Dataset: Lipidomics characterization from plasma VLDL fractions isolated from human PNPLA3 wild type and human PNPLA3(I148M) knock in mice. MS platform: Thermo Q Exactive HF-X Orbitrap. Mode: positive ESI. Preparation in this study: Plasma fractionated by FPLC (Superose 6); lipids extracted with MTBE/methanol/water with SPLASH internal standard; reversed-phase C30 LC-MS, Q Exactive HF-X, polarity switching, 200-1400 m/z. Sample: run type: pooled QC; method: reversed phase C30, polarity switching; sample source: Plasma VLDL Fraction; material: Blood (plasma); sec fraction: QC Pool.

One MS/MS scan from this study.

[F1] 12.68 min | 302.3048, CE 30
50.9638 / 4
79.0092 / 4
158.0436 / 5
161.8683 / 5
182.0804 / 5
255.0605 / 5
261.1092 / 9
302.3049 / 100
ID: Ion formula probably C18H40NO2+.
